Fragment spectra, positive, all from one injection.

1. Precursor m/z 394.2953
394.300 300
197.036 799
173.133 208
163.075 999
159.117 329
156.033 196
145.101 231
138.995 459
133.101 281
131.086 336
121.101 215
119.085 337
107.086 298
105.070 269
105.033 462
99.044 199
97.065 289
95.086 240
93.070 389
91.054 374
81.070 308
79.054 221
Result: Likely the lipid MG 20:5 (C23H36O4, [M+NH4]+). (p = 0.71). tR 642 s.
Peaks:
- 79.054 = C6H7+
- 81.070 = C6H9+
- 91.054 = C7H7+
- 93.070 = C7H9+
- 95.086 = C7H11+
- 97.065 = C6H9O+
- 99.044 = C5H7O2+
- 105.033 = C7H5O+
- 105.070 = C8H9+
- 107.086 = C8H11+
- 119.085 = C9H11+
- 121.101 = C9H13+
- 131.086 = C10H11+
- 133.101 = C10H13+
- 145.101 = C11H13+
- 159.117 = C12H15+
- 163.075 = C10H11O2+
- 173.133 = C13H17+
- 394.300 = C23H40NO4+ precursor

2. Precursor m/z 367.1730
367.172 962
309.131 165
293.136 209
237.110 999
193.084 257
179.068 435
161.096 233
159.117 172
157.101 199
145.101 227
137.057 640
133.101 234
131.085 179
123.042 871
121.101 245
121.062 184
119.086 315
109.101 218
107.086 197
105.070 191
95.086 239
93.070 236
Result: Best ion formula, uncertain: C17H28NaO7+. (p = 0.76). tR 645 s.
Peaks:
- 93.070 = C7H9+
- 95.086 = C7H11+
- 105.070 = C8H9+
- 107.086 = C8H11+
- 109.101 = C8H13+
- 119.086 = C9H11+
- 121.062 = C6H10NaO+
- 121.101 = C9H13+
- 123.042 = C5H8NaO2+
- 131.085 = C10H11+
- 133.101 = C10H13+
- 137.057 = C6H10NaO2+
- 145.101 = C11H13+
- 157.101 = C12H13+
- 159.117 = C12H15+
- 161.096 = C11H13O+
- 179.068 = C8H12NaO3+
- 193.084 = C9H14NaO3+
- 237.110 = C11H18NaO4+
- 293.136 = C14H22NaO5+
- 309.131 = C14H22NaO6+
- 367.172 = C17H28NaO7+ precursor

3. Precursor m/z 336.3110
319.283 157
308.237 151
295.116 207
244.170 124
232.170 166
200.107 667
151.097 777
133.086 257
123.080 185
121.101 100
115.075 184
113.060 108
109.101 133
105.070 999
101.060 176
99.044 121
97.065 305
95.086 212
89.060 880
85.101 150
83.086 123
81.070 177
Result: Best ion formula, uncertain: C18H42NO4+. (p = 0.60). tR 656 s.
Peaks:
- 81.070 = C6H9+
- 83.086 = C6H11+
- 85.101 = C6H13+
- 95.086 = C7H11+
- 97.065 = C6H9O+
- 99.044 = C5H7O2+
- 101.060 = C5H9O2+
- 105.070 = C8H9+
- 109.101 = C8H13+
- 113.060 = C6H9O2+
- 115.075 = C6H11O2+
- 121.101 = C9H13+
- 123.080 = C8H11O+
- 151.097 = C6H15O4+
Structure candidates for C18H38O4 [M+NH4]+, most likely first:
- Triethylene Glycol Monododecyl Ether, CCCCCCCCCCCCOCCOCCOCCO (0.20)
- Tergitol TMN-6, CC(C)CC(C)CC(CC(C)C)OCCOCCOCCO (0.03)
- not listed (0.77)

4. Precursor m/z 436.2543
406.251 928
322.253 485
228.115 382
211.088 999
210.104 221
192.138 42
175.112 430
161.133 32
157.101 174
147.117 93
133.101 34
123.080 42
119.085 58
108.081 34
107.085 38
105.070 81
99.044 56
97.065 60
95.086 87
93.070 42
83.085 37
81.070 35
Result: Best ion formula, uncertain: C20H38NO9+. This ion alone may not settle the call. tR 643 s.

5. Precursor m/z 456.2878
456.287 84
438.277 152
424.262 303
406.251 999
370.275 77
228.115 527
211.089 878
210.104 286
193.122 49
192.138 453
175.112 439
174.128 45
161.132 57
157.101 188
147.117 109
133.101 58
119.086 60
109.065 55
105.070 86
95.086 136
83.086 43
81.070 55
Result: Best ion formula, uncertain: C25H43ClNO4+. (p = 0.54). tR 644 s.
Peaks:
- 81.070 = C6H9+
- 83.086 = C6H11+
- 95.086 = C7H11+
- 105.070 = C8H9+
- 109.065 = C7H9O+
- 119.086 = C9H11+
- 133.101 = C10H13+
- 147.117 = C11H15+
- 157.101 = C12H13+
- 161.132 = C12H17+
- 174.128 = C12H16N+
- 175.112 = C12H15O+
- 192.138 = C12H18NO+
- 193.122 = C12H17O2+
- 210.104 = C12H17ClN+
- 211.089 = C12H16ClO+
- 228.115 = C12H19ClNO+
- 370.275 = C24H36NO2+
- 406.251 = C24H37ClNO2+
- 424.262 = C24H39ClNO3+
- 438.277 = C25H41ClNO3+
- 456.287 = C25H43ClNO4+ precursor

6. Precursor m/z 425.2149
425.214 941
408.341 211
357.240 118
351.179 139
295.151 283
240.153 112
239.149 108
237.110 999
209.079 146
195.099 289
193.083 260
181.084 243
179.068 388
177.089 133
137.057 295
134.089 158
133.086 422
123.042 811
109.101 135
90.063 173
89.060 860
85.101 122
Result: C20H34NaO8+; most likely C20H34O8 as [M+Na]+. No structure assigned. (p = 0.88). tR 654 s.
Peaks:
- 85.101 = C6H13+
- 89.060 = C4H9O2+
- 109.101 = C8H13+
- 123.042 = C5H8NaO2+
- 133.086 = C6H13O3+
- 137.057 = C6H10NaO2+
- 177.089 = C9H14NaO2+
- 179.068 = C8H12NaO3+
- 181.084 = C8H14NaO3+
- 193.083 = C9H14NaO3+
- 195.099 = C9H16NaO3+
- 209.079 = C9H14NaO4+
- 237.110 = C11H18NaO4+
- 239.149 = C10H23O6+
- 295.151 = C14H24NaO5+
- 351.179 = C17H28NaO6+
- 425.214 = C20H34NaO8+ precursor

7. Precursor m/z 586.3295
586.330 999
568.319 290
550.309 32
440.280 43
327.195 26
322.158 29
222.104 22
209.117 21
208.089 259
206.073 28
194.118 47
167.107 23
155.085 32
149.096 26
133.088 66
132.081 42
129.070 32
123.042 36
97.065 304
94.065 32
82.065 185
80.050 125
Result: Losses from the precursor: H2O to 568.319, 2 H2O to 550.309. Ranked ion formulas (unconfirmed): C33H49NO6P+, score 0.86. Assuming C33H49NO6P+: fragment formulas: 568.319 C33H47NO5P+, 550.309 C33H45NO4P+, 327.195 C21H27O3+, 322.158 C17H25NO3P+, 209.117 C12H17O3+, 194.118 C11H16NO2+, 167.107 C10H15O2+, 155.085 C12H11+, 149.096 C10H13O+, 132.081 C9H10N+, 129.070 C10H9+, 97.065 C6H9O+, 94.065 C6H8N+, 82.065 C5H8N+, 80.050 C5H6N+. tR 639 s.

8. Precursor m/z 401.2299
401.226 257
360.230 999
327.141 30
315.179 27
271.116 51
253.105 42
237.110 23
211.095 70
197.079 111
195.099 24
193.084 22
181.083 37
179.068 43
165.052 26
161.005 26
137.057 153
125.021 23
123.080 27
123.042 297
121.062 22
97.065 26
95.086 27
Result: Best ion formula, uncertain: C22H34NaO5+. (p = 0.63). tR 648 s.
Peaks:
- 123.042 = C5H8NaO2+
- 137.057 = C6H10NaO2+
- 179.068 = C8H12NaO3+
- 197.079 = C8H14NaO4+
- 211.095 = C9H16NaO4+
- 253.105 = C11H18NaO5+
- 360.230 = C22H32O4+•
- 401.226 = C22H34NaO5+ precursor

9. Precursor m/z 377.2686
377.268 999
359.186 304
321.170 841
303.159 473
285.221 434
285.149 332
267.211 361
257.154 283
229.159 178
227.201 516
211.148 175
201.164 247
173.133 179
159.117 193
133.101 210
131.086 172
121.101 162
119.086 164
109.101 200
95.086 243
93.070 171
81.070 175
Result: Ion formula C23H37O4+; adduct and structure open. This scan alone may not settle the call. (p = 0.94). tR 638 s.
Peaks:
- 81.070 = C6H9+
- 93.070 = C7H9+
- 95.086 = C7H11+
- 109.101 = C8H13+
- 119.086 = C9H11+
- 121.101 = C9H13+
- 131.086 = C10H11+
- 133.101 = C10H13+
- 159.117 = C12H15+
- 173.133 = C13H17+
- 201.164 = C15H21+
- 227.201 = C14H27O2+
- 229.159 = C16H21O+
- 267.211 = C20H27+
- 285.221 = C20H29O+
- 377.268 = C23H37O4+ precursor

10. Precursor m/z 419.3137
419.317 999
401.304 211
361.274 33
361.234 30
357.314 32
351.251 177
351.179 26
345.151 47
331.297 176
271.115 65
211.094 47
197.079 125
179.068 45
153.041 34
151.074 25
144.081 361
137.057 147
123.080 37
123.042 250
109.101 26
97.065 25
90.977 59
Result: Losses from the precursor: C5H8 to 351.251. Small ions: 144.081 C10H10N+, 123.080 C8H11O+, 109.101 C8H13+, 97.065 C6H9O+. tR 653 s.

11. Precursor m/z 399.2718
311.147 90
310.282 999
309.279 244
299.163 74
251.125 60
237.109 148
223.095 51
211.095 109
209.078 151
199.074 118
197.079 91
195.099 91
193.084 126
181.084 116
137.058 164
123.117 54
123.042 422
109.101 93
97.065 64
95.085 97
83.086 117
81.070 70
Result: Small ions: 123.117 C9H15+, 109.101 C8H13+, 97.065 C6H9O+, 95.085 C7H11+, 83.086 C6H11+, 81.070 C6H9+. tR 640 s.

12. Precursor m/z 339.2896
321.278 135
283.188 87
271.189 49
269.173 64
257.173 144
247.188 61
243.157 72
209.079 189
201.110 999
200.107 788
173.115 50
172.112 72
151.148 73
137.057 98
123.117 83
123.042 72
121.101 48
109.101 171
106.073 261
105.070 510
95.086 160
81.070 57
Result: Ion formula C21H39O3+; adduct and structure open. This scan alone may not settle the call. tR 648 s.

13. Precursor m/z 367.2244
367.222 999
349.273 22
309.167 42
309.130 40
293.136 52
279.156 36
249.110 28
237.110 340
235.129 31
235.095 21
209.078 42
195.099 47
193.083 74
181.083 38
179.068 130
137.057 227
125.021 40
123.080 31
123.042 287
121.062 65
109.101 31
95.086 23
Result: Small ions: 123.080 C8H11O+, 109.101 C8H13+, 95.086 C7H11+. tR 644 s.

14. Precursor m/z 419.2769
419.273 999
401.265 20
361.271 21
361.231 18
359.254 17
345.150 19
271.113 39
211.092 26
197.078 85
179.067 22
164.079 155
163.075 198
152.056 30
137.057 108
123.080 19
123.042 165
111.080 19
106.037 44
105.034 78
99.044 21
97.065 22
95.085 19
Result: Small ions: 123.080 C8H11O+, 111.080 C7H11O+, 99.044 C5H7O2+, 97.065 C6H9O+, 95.085 C7H11+. tR 640 s.

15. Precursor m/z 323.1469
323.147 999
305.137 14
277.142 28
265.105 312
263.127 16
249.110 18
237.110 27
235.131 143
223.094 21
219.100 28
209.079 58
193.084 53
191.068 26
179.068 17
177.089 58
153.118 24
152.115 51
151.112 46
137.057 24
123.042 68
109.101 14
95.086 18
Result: C15H24NaO6+; most likely C15H24O6 as [M+Na]+. No structure assigned. (p = 0.87). tR 652 s.
Peaks:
- 95.086 = C7H11+
- 109.101 = C8H13+
- 123.042 = C5H8NaO2+
- 137.057 = C6H10NaO2+
- 151.112 = C10H15O+
- 177.089 = C9H14NaO2+
- 179.068 = C8H12NaO3+
- 191.068 = C9H12NaO3+
- 193.084 = C9H14NaO3+
- 209.079 = C9H14NaO4+
- 219.100 = C11H16NaO3+
- 223.094 = C10H16NaO4+
- 235.131 = C12H20NaO3+
- 237.110 = C11H18NaO4+
- 249.110 = C12H18NaO4+
- 265.105 = C12H18NaO5+
- 277.142 = C14H22NaO4+
- 305.137 = C15H22NaO5+
- 323.147 = C15H24NaO6+ precursor

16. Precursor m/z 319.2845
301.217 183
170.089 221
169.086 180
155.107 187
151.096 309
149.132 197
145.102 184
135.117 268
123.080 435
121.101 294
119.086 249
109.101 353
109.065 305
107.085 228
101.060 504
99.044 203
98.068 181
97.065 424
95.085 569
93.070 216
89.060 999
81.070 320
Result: C18H39O4+; most likely C18H38O4 as [M+H]+. No structure assigned. This scan alone may not settle the call. (p = 0.76). tR 657 s.
Peaks:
- 81.070 = C6H9+
- 93.070 = C7H9+
- 95.085 = C7H11+
- 97.065 = C6H9O+
- 99.044 = C5H7O2+
- 101.060 = C5H9O2+
- 107.085 = C8H11+
- 109.065 = C7H9O+
- 109.101 = C8H13+
- 119.086 = C9H11+
- 121.101 = C9H13+
- 123.080 = C8H11O+
- 135.117 = C10H15+
- 149.132 = C11H17+
- 151.096 = C6H15O4+
- 155.107 = C9H15O2+
Structure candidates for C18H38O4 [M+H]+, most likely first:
- Triethylene Glycol Monododecyl Ether, CCCCCCCCCCCCOCCOCCOCCO (0.14)
- not listed (0.86)

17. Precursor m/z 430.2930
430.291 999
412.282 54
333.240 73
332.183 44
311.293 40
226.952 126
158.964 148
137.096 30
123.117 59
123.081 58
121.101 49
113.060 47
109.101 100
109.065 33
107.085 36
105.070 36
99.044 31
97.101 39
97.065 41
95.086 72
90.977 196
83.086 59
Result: C24H41NNaO4+; most likely C24H41NO4 as [M+Na]+. No structure assigned. This ion alone may not settle the call. (p = 0.74). tR 649 s.
Peaks:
- 83.086 = C6H11+
- 95.086 = C7H11+
- 97.065 = C6H9O+
- 97.101 = C7H13+
- 99.044 = C5H7O2+
- 105.070 = C8H9+
- 107.085 = C8H11+
- 109.065 = C7H9O+
- 109.101 = C8H13+
- 113.060 = C6H9O2+
- 121.101 = C9H13+
- 123.081 = C8H11O+
- 123.117 = C9H15+
- 137.096 = C9H13O+
- 332.183 = C17H27NNaO4+
- 333.240 = C19H34NaO3+
- 412.282 = C24H39NNaO3+
- 430.291 = C24H41NNaO4+ precursor

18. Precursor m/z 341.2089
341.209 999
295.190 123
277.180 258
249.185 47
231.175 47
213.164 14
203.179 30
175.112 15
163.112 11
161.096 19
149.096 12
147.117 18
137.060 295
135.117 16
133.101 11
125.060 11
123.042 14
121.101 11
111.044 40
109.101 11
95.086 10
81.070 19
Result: C20H30NaO3+; most likely C20H30O3 as [M+Na]+. No structure assigned. This scan alone may not settle the call. (p = 0.82). tR 634 s.
Peaks:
- 81.070 = C6H9+
- 111.044 = C6H7O2+
- 123.042 = C5H8NaO2+
- 135.117 = C10H15+
- 137.060 = C8H9O2+
- 147.117 = C11H15+
- 149.096 = C10H13O+
- 161.096 = C11H13O+
- 175.112 = C12H15O+
- 203.179 = C15H23+
- 213.164 = C16H21+
- 231.175 = C16H23O+
- 249.185 = C16H25O2+
- 277.180 = C17H25O3+
- 341.209 = C20H30NaO3+ precursor

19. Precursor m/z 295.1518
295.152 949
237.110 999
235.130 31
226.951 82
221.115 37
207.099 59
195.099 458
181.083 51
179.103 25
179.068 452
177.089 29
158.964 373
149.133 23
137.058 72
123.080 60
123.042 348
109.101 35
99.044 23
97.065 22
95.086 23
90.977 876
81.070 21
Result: Best ion formula, uncertain: C14H24NaO5+. (p = 0.58). tR 649 s.
Peaks:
- 123.042 = C5H8NaO2+
- 123.080 = C8H11O+
- 137.058 = C6H10NaO2+
- 179.068 = C8H12NaO3+
- 181.083 = C8H14NaO3+
- 195.099 = C9H16NaO3+
- 207.099 = C10H16NaO3+
- 237.110 = C11H18NaO4+
- 295.152 = C14H24NaO5+ precursor

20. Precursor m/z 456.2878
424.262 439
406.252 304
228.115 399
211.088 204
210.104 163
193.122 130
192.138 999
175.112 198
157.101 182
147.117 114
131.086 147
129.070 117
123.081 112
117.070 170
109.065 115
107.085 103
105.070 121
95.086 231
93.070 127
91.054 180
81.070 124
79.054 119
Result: Losses from the precursor: CH4O to 424.262. Small ions: 157.101 C12H13+, 147.117 C11H15+, 131.086 C10H11+, 129.070 C10H9+, 123.081 C8H11O+, 117.070 C9H9+, 109.065 C7H9O+, 107.085 C8H11+, 105.070 C8H9+, 95.086 C7H11+, 93.070 C7H9+, 91.054 C7H7+, 81.070 C6H9+, 79.054 C6H7+. Ranked ion formulas (unconfirmed): C24H43NO5P+, score 0.38. tR 624 s.

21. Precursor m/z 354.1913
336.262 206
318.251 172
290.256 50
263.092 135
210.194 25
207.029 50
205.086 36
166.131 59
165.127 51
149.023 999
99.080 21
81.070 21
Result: [M+NH4]+ of C18H24O6; a weak lead is Butylphthalyl butylglycolate, CCCCOC(=O)COC(=O)c1ccccc1C(=O)OCCCC or something close to it. (p = 0.59). tR 631 s.
Peaks:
- 149.023 = C8H5O3+
- 165.127 = C11H17O+
Structure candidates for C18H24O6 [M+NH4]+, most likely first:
- Butylphthalyl butylglycolate, CCCCOC(=O)COC(=O)c1ccccc1C(=O)OCCCC (0.59)
- not listed (0.41)

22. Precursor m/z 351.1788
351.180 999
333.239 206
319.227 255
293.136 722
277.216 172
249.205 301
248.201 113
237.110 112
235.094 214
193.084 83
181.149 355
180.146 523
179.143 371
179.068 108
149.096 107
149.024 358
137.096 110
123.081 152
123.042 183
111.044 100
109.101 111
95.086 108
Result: C17H28NaO6+; most likely C17H28O6 as [M+Na]+. No structure assigned. This scan alone may not settle the call. (p = 0.79). tR 640 s.
Peaks:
- 95.086 = C7H11+
- 109.101 = C8H13+
- 111.044 = C6H7O2+
- 123.042 = C5H8NaO2+
- 123.081 = C8H11O+
- 137.096 = C9H13O+
- 149.024 = C8H5O3+
- 149.096 = C10H13O+
- 179.068 = C8H12NaO3+
- 179.143 = C12H19O+
- 193.084 = C9H14NaO3+
- 235.094 = C11H16NaO4+
- 237.110 = C11H18NaO4+
- 293.136 = C14H22NaO5+
- 351.180 = C17H28NaO6+ precursor

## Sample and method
Organism listed for the study: Coral
Instrument: Q Exactive
Title: Coral Organelles
